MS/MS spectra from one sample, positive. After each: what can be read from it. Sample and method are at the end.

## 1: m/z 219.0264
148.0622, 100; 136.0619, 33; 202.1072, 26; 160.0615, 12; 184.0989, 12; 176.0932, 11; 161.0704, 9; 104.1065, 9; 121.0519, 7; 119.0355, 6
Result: Ion formula probably C9H8NaO5+. Another ion of the same compound would help confirm this. Some main peaks are unassigned, so the spectrum may be mixed. tR 14 s.

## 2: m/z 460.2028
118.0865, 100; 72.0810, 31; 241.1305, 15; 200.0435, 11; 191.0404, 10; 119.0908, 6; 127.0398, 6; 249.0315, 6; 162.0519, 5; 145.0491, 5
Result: Fragments with one fitting formula: 118.0865 C5H12NO2+, 72.0810 C4H10N+. tR 19 s.

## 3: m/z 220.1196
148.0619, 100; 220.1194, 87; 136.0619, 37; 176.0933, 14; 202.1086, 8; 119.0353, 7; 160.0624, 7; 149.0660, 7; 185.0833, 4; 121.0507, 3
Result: Likely Zeatin, CC(=CCNc1nc[nH]c2ncnc1-2)CO (C10H13N5O, [M+H]+). Likely class: Imidazopyrimidines. tR 22 s.
Assigned peaks: 220.1194: C10H14N5O+ (precursor); 202.1086: C10H12N5+; 185.0833: C10H9N4+; 176.0933: C8H10N5+; 160.0624: C7H6N5+; 148.0619: C6H6N5+; 136.0619: C5H6N5+ protonated adenine; 119.0353: C5H3N4+
Structure candidates for C10H13N5O [M+H]+, most likely first: Zeatin, CC(=CCNc1nc[nH]c2ncnc1-2)CO (88%); other (12%)

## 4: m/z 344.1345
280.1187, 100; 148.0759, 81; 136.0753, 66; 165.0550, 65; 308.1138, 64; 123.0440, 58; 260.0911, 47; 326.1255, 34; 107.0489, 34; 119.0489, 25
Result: Likely N-Fructosyl tyrosine, O=C(O)C(Cc1ccc(O)cc1)NCC1(O)OC(CO)C(O)C1O or a close isomer (C15H21NO8, [M+H]+). Likely class: Carboxylic acids and derivatives. tR 27 s.
Assigned peaks: 308.1138: C15H18NO6+; 280.1187: C14H18NO5+; 260.0911: C14H14NO4+; 165.0550: C9H9O3+; 148.0759: C9H10NO+; 136.0753: C8H10NO+; 123.0440: C7H7O2+; 119.0489: C8H7O+; 107.0489: C7H7O+
Structure candidates for C15H21NO8 [M+H]+, most likely first: N-(1-deoxy-fructopyranos-1-yl)-tyrosine betaine, O=C(O)C(Cc1ccc(O)cc1)NCC1(O)OCC(O)C(O)C1O (16%); N-Fructosyl tyrosine, O=C(O)C(Cc1ccc(O)cc1)NCC1(O)OC(CO)C(O)C1O (16%); O=C(O)C(Cc1ccc(O)cc1)NCC(=O)C(O)C(O)C(O)CO (4%); other (64%)

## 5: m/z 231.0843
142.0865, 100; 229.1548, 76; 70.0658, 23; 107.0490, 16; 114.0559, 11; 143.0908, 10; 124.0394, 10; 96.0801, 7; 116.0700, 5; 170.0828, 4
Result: Fragments with one fitting formula: 124.0394 C6H6NO2+, 107.0490 C7H7O+, 70.0658 C4H8N+. Possible markers: 70.0658 (proline immonium). tR 29 s.

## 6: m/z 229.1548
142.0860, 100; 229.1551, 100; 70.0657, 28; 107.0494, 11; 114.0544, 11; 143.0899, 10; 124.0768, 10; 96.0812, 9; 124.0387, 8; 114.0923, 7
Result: Tentatively Tmap, CC(C(=O)N1CCCC1C(=O)[O-])[N+](C)(C)C (C11H21N2O3, [M]+). tR 30 s.
Assigned peaks: 229.1551: C11H21N2O3+ (precursor); 142.0860: C7H12NO2+; 124.0768: C7H10NO+; 124.0387: C6H6NO2+; 114.0923: C6H12NO+; 114.0544: C5H8NO2+; 107.0494: C7H7O+; 96.0812: C6H10N+; 70.0657: C4H8N+
Structure candidates, most likely first: Tmap, CC(C(=O)N1CCCC1C(=O)[O-])[N+](C)(C)C as [M]+ (65%); C[N+](C)(C)CCC(=O)N1CCCC1C(=O)O as [M]+ (in silico) (3%); other (32%)

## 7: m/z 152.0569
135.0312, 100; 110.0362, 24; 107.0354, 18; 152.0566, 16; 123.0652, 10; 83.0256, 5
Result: Composition C5H6N5O+; not identified further. Likely class: Imidazopyrimidines. A better scan would help confirm this. tR 30 s.
Assigned peaks: 152.0566: C5H6N5O+ (precursor); 135.0312: C5H3N4O+; 107.0354: C4H3N4+

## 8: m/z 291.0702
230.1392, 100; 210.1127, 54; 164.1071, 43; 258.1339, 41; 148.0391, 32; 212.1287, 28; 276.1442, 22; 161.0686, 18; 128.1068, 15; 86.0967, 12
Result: Composition C10H12N4NaO5+; not identified further. Some main peaks are unassigned, so the spectrum may be mixed. tR 33 s.

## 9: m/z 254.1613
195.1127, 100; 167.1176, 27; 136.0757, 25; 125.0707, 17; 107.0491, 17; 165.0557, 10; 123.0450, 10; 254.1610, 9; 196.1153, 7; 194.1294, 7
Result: Tentatively Verpacamide A, NC(N)=NCCCC1NC(=O)C2CCCN2C1=O or a related isomer (C11H19N5O2, [M+H]+). Likely class: Carboxylic acids and derivatives. tR 42 s.
Assigned peaks: 254.1610: C11H20N5O2+ (precursor); 195.1127: C10H15N2O2+; 194.1294: C10H16N3O+; 167.1176: C9H15N2O+; 136.0757: C8H10NO+; 125.0707: C6H9N2O+; 123.0450: C7H7O2+; 107.0491: C7H7O+
Structure candidates for C11H19N5O2 [M+H]+, most likely first: Verpacamide A, NC(N)=NCCCC1NC(=O)C2CCCN2C1=O (68%); other (32%)

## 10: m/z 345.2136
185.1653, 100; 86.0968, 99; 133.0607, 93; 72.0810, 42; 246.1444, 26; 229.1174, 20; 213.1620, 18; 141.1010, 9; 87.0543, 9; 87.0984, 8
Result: Ion C15H29N4O5+, likely [M+H]+ of C15H28N4O5; structure open. Likely class: Polypeptides. tR 50 s.
Assigned peaks: 246.1444: C10H20N3O4+; 185.1653: C10H21N2O+; 133.0607: C4H9N2O3+; 86.0968: C5H12N+; 72.0810: C4H10N+
Structure candidates for C15H28N4O5 [M+H]+, most likely first: Val-Leu-Asn, CC(C)CC(NC(=O)C(N)C(C)C)C(=O)NC(CC(N)=O)C(=O)O (21%); Val-Ile-Asn, CCC(C)C(NC(=O)C(N)C(C)C)C(=O)NC(CC(N)=O)C(=O)O (8%); other (71%)

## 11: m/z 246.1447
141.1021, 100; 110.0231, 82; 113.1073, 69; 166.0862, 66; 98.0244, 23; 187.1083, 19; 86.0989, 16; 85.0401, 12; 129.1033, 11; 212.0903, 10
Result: Tentatively Asn-Leu, CC(C)CC(NC(=O)C(N)CC(N)=O)C(=O)O or a related isomer (C10H19N3O4, [M+H]+). Likely class: Carboxylic acids and derivatives. tR 51 s.
Assigned peaks: 187.1083: C8H15N2O3+; 166.0862: C9H12NO2+; 141.1021: C7H13N2O+; 129.1033: C6H13N2O+; 113.1073: C6H13N2+; 110.0231: C5H4NO2+; 98.0244: C4H4NO2+; 85.0401: C3H5N2O+
Structure candidates for C10H19N3O4 [M+H]+, most likely first: Asn-Leu, CC(C)CC(NC(=O)C(N)CC(N)=O)C(=O)O (64%); Asparaginyl-Isoleucine, CCC(C)C(NC(=O)C(N)CC(N)=O)C(=O)O (4%); other (32%)

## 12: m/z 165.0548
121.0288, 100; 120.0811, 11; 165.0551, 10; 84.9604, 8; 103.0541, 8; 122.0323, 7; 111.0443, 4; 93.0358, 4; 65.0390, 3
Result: Ranked ion formulas (unconfirmed): C9H9O3+, score 0.88. If C9H9O3+: peaks explained: 121.0288 C7H5O2+, 111.0443 C6H7O2+, 103.0541 C8H7+. tR 56 s.

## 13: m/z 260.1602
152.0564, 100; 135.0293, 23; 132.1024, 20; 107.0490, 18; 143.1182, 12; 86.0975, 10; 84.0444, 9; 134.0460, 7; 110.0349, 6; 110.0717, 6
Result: Fragments with one fitting formula: 143.1182 C7H15N2O+, 134.0460 C5H4N5+, 132.1024 C6H14NO2+, 110.0717 C5H8N3+, 107.0490 C7H7O+, 84.0444 C4H6NO+. tR 111 s.

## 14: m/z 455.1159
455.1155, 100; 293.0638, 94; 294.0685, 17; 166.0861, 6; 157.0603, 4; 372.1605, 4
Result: Ion C18H24NaO12+, likely [M+Na]+ of C18H24O12; structure open. tR 126 s.
Assigned peaks: 455.1155: C18H24NaO12+ (precursor); 293.0638: C12H14NaO7+
Structure candidates for C18H24O12 [M+Na]+, most likely first: Griselinoside, COC(=O)C1=COC(OC2OC(CO)C(O)C(O)C2O)C2C(C(=O)OC)CC(=O)C12 (30%); Asperulosidic acid, CC(=O)OCC1=CC(O)C2C(C(=O)O)=COC(OC3OC(CO)C(O)C(O)C3O)C12 (29%); COC(=O)C1=COC(OC2OC(CO)C(O)C(O)C2O)C2C1C=CC2(O)C(=O)OC (3%); other (38%)

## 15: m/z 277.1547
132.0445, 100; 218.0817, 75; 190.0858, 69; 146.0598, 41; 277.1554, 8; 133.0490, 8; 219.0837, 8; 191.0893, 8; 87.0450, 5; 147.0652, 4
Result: Ion formula probably C15H21N2O3+. tR 159 s.
Assigned peaks: 277.1554: C15H21N2O3+ (precursor); 218.0817: C12H12NO3+; 190.0858: C11H12NO2+; 146.0598: C9H8NO+; 132.0445: C8H6NO+; 87.0450: C4H7O2+
Structure candidates for C15H21N2O3 [M]+, most likely first: C[N+](C)(C)CCOC(=O)CC1C(=O)Nc2ccccc21 (in silico) (13%); other (87%)

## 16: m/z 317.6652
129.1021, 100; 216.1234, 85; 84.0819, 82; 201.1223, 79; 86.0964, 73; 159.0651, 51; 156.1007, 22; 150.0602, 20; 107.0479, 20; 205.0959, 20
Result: Fragments with one fitting formula: 86.0964 C5H12N+. Possible markers: 86.0964 (leucine or isoleucine immonium). tR 183 s.

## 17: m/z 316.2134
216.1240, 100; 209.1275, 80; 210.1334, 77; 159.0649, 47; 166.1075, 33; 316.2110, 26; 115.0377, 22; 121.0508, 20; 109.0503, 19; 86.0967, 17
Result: Fragments with one fitting formula: 166.1075 C6H16NO4+, 121.0508 C5H5N4+, 86.0967 C5H12N+. Possible markers: 86.0967 (leucine or isoleucine immonium). tR 186 s.

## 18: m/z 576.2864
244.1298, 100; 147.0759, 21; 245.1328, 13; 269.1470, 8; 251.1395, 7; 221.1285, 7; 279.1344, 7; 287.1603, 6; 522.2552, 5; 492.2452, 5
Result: Ion C24H42N5O11+, likely [M+H]+ of C24H41N5O11; structure open. tR 186 s.
Assigned peaks: 522.2552: C24H36N5O8+; 287.1603: C13H23N2O5+; 279.1344: C14H19N2O4+; 251.1395: C13H19N2O3+; 244.1298: C10H18N3O4+; 221.1285: C12H17N2O2+; 147.0759: C5H11N2O3+

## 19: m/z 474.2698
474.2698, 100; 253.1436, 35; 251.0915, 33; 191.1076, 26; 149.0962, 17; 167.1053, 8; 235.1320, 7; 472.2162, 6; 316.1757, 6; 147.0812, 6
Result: Fragments with one fitting formula: 149.0962 C10H13O+. tR 190 s.

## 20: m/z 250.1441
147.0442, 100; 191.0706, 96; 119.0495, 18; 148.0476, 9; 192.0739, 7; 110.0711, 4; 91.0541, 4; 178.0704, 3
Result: Tentatively 4-Coumaroylcholine, C[N+](C)(C)CCOC(=O)C=Cc1ccc(O)cc1 (C14H20NO3, [M]+). Likely class: Cinnamic acids and derivatives. tR 190 s.
Assigned peaks: 191.0706: C11H11O3+; 147.0442: C9H7O2+; 119.0495: C8H7O+
Structure candidates for C14H20NO3 [M]+, most likely first: 4-Coumaroylcholine, C[N+](C)(C)CCOC(=O)C=Cc1ccc(O)cc1 (61%); other (39%)

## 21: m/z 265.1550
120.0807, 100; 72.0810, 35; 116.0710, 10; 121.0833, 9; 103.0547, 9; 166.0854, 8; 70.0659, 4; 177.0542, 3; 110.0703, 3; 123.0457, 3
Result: Ion C14H21N2O3+, likely [M+H]+ of C14H20N2O3; structure open. Likely class: Carboxylic acids and derivatives. tR 193 s.
Assigned peaks: 120.0807: C8H10N+; 116.0710: C5H10NO2+; 103.0547: C8H7+; 72.0810: C4H10N+; 70.0659: C4H8N+
Structure candidates for C14H20N2O3 [M+H]+, most likely first: Valylphenylalanine, CC(C)C(N)C(=O)NC(Cc1ccccc1)C(=O)O (10%); other (90%)

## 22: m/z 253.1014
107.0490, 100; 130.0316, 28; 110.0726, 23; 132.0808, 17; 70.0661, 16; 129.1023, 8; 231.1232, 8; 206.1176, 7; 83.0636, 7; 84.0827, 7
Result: Ion formula probably C12H17N2O2S+. A better scan would help confirm this. tR 197 s.
Assigned peaks: 206.1176: C12H16NO2+; 132.0808: C9H10N+; 130.0316: C5H8NOS+; 129.1023: C6H13N2O+; 107.0490: C7H7O+; 70.0661: C4H8N+

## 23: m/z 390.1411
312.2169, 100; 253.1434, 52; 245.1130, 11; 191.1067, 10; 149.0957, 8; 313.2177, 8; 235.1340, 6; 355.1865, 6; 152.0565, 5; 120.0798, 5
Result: Composition C17H20N5O6+; not identified further. A better scan would help confirm this. Some main peaks are unassigned, so the spectrum may be mixed. tR 197 s.

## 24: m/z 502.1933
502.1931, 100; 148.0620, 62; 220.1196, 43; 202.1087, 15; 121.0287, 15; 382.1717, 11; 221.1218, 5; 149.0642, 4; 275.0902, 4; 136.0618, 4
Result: Ion formula probably C23H28N5O8+. tR 200 s.
Assigned peaks: 502.1931: C23H28N5O8+ (precursor); 382.1717: C16H24N5O6+; 220.1196: C10H14N5O+; 202.1087: C10H12N5+; 148.0620: C6H6N5+; 136.0618: C5H6N5+; 121.0287: C7H5O2+

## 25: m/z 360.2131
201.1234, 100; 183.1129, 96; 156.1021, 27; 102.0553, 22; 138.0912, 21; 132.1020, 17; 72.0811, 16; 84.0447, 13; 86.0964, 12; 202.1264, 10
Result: Tentatively Glu-Val-Leu, CC(C)CC(NC(=O)C(NC(=O)C(N)CCC(=O)O)C(C)C)C(=O)O or a related isomer (C16H29N3O6, [M+H]+). tR 200 s.
Assigned peaks: 201.1234: C9H17N2O3+; 183.1129: C9H15N2O2+; 156.1021: C8H14NO2+; 138.0912: C8H12NO+; 132.1020: C6H14NO2+; 102.0553: C4H8NO2+; 86.0964: C5H12N+; 84.0447: C4H6NO+; 72.0811: C4H10N+
Structure candidates for C16H29N3O6 [M+H]+, most likely first: Glu-Val-Leu, CC(C)CC(NC(=O)C(NC(=O)C(N)CCC(=O)O)C(C)C)C(=O)O (32%); Glu-Val-Ile, CCC(C)C(NC(=O)C(NC(=O)C(N)CCC(=O)O)C(C)C)C(=O)O (11%); other (57%)

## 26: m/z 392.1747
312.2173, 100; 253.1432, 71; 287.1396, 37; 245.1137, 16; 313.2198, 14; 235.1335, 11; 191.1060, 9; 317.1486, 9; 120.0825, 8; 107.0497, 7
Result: Precursor loses SO3 to 312.2173. Fragments with one fitting formula: 107.0497 C7H7O+. tR 200 s.

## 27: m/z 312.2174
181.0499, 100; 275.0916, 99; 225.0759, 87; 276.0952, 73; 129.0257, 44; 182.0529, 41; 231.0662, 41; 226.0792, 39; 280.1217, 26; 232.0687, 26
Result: No confident match or formula. tR 201 s.

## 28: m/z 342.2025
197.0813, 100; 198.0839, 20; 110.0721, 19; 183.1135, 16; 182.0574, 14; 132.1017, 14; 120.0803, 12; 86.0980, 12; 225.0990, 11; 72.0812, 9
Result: Ion C16H28N3O5+, likely [M+H]+ of C16H27N3O5; structure open. A better scan would help confirm this. tR 202 s.
Assigned peaks: 225.0990: C11H15NO4+•; 197.0813: C10H13O4+; 183.1135: C9H15N2O2+; 182.0574: C9H10O4+•; 132.1017: C6H14NO2+; 120.0803: C8H10N+; 110.0721: C5H8N3+; 72.0812: C4H10N+
Structure candidates for C16H27N3O5 [M+H]+, most likely first: CC(C)CC(NC(=O)C(NC(=O)C1CCC(=O)N1)C(C)C)C(=O)O (in silico) (7%); CCC(C)C(NC(=O)C(NC(=O)C1CCC(=O)N1)C(C)C)C(=O)O (in silico) (3%); other (90%)

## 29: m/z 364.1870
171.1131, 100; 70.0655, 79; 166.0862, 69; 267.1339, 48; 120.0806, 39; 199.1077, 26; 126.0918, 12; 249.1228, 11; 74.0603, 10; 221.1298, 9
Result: Tentatively Pro-Thr-Phe, CC(O)C(NC(=O)C1CCCN1)C(=O)NC(Cc1ccccc1)C(=O)O or a related isomer (C18H25N3O5, [M+H]+). tR 203 s.
Assigned peaks: 267.1339: C13H19N2O4+; 249.1228: C13H17N2O3+; 199.1077: C9H15N2O3+; 171.1131: C8H15N2O2+; 166.0862: C9H12NO2+; 126.0918: C7H12NO+; 120.0806: C8H10N+; 74.0603: C3H8NO+; 70.0655: C4H8N+
Structure candidates for C18H25N3O5 [M+H]+, most likely first: Pro-Thr-Phe, CC(O)C(NC(=O)C1CCCN1)C(=O)NC(Cc1ccccc1)C(=O)O (36%); other (64%)

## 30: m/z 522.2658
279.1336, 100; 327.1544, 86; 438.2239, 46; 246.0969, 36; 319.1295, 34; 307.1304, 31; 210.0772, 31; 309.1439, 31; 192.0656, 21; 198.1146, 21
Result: Unknown. tR 205 s.

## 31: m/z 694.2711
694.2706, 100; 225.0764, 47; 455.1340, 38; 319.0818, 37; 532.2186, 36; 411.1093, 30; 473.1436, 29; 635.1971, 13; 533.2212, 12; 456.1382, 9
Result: Precursor loses C3H9N to 635.1971, C6H10O5 to 532.2186. tR 211 s.

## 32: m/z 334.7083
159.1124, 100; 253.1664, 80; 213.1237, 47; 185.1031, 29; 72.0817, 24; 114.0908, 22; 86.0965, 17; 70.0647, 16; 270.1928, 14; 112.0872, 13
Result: Fragments with one fitting formula: 112.0872 C5H10N3+, 86.0965 C5H12N+, 70.0647 C4H8N+. Possible markers: 86.0965 (leucine or isoleucine immonium), 70.0647 (proline immonium). tR 213 s.

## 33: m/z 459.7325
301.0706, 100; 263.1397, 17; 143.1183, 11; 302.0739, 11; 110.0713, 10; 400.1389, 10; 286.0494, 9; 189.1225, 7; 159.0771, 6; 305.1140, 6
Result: Fragments with one fitting formula: 159.0771 C6H11N2O3+, 143.1183 C7H15N2O+, 110.0713 C5H8N3+. tR 214 s.

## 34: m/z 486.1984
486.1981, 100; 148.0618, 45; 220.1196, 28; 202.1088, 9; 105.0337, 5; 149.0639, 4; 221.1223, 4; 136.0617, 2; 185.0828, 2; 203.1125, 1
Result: Ion formula probably C23H28N5O7+. tR 216 s.
Assigned peaks: 486.1981: C23H28N5O7+ (precursor); 220.1196: C10H14N5O+; 202.1088: C10H12N5+; 148.0618: C6H6N5+; 136.0617: C5H6N5+; 105.0337: C7H5O+

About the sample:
Source given for the study: food metagenome
Mass spectrometer: maXis
Preparation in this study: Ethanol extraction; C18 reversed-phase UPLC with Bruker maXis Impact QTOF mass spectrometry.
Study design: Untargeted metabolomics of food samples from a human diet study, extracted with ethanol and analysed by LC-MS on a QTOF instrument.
Method: C18 RP-UPLC, Bruker maXis Impact QTOF
Material: food
Extract: ethanol
Dataset: ONR - Human Diet - QTOF
